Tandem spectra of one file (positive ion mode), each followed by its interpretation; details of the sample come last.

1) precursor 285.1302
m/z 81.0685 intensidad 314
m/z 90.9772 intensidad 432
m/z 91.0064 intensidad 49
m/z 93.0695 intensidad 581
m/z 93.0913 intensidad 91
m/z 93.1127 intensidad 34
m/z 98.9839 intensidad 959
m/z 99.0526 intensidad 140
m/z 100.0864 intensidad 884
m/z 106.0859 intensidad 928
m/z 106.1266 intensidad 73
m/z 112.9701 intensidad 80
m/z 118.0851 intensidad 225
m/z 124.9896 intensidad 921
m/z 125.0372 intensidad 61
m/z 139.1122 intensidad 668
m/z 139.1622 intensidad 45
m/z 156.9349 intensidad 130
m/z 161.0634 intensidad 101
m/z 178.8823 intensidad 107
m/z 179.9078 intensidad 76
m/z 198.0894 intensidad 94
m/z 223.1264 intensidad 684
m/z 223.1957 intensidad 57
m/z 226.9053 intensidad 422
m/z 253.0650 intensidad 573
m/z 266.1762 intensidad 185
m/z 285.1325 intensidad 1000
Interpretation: By mass alone: 139.1122 C9H15O+, 106.0859 C4H12NO2+, 100.0864 C4H10N3+, 93.0695 C7H9+. Formula: undetermined. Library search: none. Eluted at 882 s.

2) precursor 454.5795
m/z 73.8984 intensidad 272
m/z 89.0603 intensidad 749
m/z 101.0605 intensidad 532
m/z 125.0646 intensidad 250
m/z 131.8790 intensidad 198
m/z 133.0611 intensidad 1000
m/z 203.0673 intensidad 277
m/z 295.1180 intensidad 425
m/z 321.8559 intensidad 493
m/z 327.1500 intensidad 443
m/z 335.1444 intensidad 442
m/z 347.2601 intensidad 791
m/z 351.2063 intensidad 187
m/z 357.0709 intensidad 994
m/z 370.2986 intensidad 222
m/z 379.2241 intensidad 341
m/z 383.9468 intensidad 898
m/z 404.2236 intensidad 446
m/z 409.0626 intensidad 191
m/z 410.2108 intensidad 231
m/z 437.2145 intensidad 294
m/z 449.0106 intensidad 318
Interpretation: By mass alone: 101.0605 C5H9O2+, 89.0603 C4H9O2+. Formula: undetermined. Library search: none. Eluted at 902 s.

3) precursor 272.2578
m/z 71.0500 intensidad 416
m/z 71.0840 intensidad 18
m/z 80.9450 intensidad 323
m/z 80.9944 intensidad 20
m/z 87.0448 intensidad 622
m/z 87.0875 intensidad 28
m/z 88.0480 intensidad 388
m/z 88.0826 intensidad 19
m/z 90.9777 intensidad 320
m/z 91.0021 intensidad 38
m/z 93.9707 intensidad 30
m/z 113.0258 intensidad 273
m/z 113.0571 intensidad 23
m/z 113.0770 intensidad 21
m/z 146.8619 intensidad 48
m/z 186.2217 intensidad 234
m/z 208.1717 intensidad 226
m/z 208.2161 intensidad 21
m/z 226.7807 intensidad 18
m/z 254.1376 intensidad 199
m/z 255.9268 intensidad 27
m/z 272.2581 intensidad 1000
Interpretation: C16H34NO2+; most likely C16H33NO2 as [M+H]+. No structure assigned. Eluted at 915 s.

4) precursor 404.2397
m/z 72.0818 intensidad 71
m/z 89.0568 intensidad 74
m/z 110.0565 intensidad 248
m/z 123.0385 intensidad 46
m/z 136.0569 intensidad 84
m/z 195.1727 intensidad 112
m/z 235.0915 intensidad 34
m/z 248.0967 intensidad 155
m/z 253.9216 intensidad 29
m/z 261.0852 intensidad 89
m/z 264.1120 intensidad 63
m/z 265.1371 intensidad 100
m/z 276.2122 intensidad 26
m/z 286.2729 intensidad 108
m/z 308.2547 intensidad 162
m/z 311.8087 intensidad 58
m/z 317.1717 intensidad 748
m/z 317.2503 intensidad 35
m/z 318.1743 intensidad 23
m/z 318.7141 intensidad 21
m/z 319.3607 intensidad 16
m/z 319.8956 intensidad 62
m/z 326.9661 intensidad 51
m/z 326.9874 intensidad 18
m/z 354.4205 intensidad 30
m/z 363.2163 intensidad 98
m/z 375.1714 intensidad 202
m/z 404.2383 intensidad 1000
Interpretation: Best ion formula, uncertain: C21H35NNaO5+. This ion alone may not settle the call. Eluted at 918 s.

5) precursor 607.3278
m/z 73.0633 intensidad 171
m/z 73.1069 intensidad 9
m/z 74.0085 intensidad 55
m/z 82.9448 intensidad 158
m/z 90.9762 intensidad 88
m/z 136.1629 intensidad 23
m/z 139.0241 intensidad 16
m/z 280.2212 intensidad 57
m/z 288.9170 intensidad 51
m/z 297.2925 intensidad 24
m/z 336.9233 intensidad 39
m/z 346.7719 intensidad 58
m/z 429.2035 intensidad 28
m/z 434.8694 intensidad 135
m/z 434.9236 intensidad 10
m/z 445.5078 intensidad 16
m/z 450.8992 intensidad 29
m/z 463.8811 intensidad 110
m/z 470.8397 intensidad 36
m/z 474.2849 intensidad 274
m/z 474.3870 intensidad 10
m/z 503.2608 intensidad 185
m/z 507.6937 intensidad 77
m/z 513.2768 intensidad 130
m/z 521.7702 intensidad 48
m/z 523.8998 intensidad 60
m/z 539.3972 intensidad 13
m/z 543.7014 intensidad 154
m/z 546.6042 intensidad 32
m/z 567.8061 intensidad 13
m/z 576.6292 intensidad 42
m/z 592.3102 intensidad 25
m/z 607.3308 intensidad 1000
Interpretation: Best ion formula, uncertain: C27H52NaO13+. This ion alone may not settle the call. Eluted at 921 s.

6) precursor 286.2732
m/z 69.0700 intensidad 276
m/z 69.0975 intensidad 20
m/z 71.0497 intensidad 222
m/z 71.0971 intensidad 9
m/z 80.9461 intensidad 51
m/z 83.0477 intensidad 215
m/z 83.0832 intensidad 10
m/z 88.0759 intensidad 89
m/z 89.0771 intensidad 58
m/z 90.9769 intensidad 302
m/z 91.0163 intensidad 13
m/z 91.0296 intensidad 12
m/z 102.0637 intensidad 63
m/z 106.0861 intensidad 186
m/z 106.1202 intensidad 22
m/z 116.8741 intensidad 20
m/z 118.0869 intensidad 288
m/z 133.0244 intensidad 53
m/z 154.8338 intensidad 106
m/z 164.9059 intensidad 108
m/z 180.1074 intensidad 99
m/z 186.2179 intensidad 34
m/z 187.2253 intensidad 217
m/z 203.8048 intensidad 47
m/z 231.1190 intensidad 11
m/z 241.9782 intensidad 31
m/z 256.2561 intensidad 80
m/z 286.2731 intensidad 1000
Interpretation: Best ion formula, uncertain: C17H36NO2+. Eluted at 924 s.

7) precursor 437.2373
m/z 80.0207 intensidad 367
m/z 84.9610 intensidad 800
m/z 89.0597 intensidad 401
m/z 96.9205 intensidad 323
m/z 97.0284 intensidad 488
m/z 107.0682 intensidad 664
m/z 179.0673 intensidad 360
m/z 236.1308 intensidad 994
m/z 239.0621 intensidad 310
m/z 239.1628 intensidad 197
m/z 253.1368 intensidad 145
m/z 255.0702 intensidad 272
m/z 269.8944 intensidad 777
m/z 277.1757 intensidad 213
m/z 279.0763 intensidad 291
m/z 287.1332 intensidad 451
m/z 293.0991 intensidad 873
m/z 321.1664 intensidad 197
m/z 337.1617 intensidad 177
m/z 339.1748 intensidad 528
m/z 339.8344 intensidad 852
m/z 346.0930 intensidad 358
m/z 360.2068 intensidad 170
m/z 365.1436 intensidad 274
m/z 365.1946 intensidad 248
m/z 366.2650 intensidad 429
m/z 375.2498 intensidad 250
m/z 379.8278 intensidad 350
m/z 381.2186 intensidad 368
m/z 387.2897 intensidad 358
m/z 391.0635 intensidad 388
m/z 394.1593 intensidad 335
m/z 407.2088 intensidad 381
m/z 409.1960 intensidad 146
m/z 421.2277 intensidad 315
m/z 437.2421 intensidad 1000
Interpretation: By mass alone: 97.0284 C5H5O2+, 89.0597 C4H9O2+. Formula: undetermined. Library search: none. Eluted at 926 s.

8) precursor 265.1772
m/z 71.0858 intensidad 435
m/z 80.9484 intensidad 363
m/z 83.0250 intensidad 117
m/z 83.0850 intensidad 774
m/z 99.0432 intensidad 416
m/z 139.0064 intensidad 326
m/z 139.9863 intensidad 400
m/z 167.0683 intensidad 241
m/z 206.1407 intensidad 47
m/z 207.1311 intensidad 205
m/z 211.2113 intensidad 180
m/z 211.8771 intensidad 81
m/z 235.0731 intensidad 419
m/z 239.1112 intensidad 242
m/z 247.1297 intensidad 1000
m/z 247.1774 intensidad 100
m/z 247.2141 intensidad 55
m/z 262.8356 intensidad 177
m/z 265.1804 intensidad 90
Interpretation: By mass alone: 83.0850 C6H11+, 71.0858 C5H11+. Formula: undetermined. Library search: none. Eluted at 926 s.

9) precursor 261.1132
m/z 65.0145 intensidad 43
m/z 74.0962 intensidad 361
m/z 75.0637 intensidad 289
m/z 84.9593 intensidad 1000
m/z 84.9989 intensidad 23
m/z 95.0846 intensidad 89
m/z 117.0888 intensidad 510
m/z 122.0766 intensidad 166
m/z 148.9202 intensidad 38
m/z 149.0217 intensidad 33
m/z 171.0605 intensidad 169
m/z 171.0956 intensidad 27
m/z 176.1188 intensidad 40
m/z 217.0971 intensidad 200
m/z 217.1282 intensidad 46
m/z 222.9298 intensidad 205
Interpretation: By mass alone: 95.0846 C7H11+, 74.0962 C4H12N+. Formula: undetermined. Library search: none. Eluted at 931 s.

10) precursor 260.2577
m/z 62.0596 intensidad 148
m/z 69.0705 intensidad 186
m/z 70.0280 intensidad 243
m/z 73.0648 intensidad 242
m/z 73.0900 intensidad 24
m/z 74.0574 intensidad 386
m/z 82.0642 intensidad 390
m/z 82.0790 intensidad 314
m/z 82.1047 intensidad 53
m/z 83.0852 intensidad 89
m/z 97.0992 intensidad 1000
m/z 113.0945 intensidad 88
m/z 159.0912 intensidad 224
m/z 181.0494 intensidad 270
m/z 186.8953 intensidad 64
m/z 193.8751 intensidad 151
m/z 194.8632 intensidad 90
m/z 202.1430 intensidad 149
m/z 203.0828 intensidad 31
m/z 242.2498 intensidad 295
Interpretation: The ion is C15H34NO2+. A better scan would help confirm this. Some main peaks are unassigned, so the spectrum may be mixed. Eluted at 950 s.

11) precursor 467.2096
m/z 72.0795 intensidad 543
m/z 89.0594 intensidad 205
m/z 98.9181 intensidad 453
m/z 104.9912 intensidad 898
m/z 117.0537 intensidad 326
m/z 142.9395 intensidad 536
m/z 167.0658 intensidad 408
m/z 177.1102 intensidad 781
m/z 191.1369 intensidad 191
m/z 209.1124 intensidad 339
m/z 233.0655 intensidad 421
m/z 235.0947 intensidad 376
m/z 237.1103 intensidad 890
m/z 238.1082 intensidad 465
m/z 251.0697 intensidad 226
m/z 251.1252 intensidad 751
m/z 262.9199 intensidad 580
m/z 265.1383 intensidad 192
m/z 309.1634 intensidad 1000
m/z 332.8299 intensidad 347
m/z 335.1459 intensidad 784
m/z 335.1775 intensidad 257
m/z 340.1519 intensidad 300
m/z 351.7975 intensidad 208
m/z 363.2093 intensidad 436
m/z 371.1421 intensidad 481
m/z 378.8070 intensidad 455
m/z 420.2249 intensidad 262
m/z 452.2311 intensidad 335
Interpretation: By mass alone: 117.0537 C5H9O3+, 89.0594 C4H9O2+. Formula: undetermined. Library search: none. Eluted at 956 s.

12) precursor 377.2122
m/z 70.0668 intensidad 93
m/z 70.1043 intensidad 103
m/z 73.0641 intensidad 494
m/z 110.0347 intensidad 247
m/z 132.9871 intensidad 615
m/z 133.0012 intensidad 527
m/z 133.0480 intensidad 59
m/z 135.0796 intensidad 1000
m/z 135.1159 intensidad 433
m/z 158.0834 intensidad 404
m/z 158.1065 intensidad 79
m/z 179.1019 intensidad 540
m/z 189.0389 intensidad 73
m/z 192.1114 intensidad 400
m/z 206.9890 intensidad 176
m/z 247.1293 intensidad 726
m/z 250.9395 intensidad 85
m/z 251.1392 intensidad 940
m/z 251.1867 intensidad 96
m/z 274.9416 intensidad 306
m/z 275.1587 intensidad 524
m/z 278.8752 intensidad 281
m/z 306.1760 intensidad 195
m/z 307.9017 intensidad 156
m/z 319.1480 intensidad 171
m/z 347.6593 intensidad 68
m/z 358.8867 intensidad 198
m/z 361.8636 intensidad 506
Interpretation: By mass alone: 135.1159 C10H15+, 110.0347 C4H4N3O+. Formula: undetermined. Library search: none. Eluted at 956 s.

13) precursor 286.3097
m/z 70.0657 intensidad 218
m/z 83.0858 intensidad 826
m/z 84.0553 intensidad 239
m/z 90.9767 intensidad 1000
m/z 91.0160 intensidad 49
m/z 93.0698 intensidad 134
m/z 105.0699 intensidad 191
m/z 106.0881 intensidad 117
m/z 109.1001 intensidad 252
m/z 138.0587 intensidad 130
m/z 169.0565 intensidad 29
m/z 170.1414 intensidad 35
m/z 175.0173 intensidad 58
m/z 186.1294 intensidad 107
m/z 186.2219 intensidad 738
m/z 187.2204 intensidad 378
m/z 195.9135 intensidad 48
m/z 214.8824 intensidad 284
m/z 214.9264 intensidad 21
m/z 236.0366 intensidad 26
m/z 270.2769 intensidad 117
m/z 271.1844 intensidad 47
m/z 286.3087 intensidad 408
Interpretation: By mass alone: 84.0553 C3H6N3+, 83.0858 C6H11+, 70.0657 C4H8N+. Formula: undetermined. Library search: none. Eluted at 972 s.

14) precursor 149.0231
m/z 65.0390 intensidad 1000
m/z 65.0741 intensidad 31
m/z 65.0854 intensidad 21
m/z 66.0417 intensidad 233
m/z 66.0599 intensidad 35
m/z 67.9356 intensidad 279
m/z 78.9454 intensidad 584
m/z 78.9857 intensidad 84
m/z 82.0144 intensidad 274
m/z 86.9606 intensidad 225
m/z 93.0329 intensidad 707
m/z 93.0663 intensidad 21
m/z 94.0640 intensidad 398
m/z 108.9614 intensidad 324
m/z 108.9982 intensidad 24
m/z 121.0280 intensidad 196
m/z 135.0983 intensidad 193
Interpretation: The ion is C8H5O3+. Some main peaks are unassigned, so the spectrum may be mixed. Eluted at 983 s.

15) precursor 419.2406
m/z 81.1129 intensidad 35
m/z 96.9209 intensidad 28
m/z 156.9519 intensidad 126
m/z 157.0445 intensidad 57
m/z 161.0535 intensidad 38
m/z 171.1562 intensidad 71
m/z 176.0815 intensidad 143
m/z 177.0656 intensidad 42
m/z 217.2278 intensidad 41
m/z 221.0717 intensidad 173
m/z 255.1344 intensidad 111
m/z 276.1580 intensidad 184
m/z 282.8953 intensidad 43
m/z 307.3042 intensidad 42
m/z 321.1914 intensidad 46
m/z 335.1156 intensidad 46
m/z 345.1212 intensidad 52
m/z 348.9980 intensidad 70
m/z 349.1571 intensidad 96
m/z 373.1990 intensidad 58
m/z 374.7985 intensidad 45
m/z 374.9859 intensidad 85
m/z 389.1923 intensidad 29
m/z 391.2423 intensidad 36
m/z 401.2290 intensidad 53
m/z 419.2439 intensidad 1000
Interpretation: Neutral losses: H2O to 401.2290, C2H6O to 373.1990. Formula: undetermined. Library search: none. Eluted at 983 s.

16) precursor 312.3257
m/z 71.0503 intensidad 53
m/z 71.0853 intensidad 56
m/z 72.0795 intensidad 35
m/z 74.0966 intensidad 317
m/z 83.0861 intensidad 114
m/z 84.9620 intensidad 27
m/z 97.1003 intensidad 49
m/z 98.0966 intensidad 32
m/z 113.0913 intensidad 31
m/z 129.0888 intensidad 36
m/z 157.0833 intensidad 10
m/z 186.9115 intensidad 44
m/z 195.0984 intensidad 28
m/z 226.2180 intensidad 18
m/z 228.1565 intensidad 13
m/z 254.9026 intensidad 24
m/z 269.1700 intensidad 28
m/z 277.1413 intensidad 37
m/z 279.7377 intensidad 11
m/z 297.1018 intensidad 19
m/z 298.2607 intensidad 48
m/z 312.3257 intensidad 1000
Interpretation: C20H42NO+; most likely C20H41NO as [M+H]+. No structure assigned. Eluted at 1008 s.
Structure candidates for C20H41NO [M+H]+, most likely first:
  N,N-diethylhexadecanamide, CCCCCCCCCCCCCCCC(=O)N(CC)CC, p=0.15
  none of these, p=0.85
Peak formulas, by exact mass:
  71.0853 C5H11+
  74.0966 C4H12N+
  83.0861 C6H11+
  97.1003 C7H13+
  98.0966 C6H12N+
  312.3257 precursor

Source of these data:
Sample origin: Homo sapiens
Mass spectrometer: 6540 Q-TOF LC/MS
Treatment: IL-12/IL-18 cytokines
Material: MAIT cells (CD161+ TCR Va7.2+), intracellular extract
Time: 16 h
Title: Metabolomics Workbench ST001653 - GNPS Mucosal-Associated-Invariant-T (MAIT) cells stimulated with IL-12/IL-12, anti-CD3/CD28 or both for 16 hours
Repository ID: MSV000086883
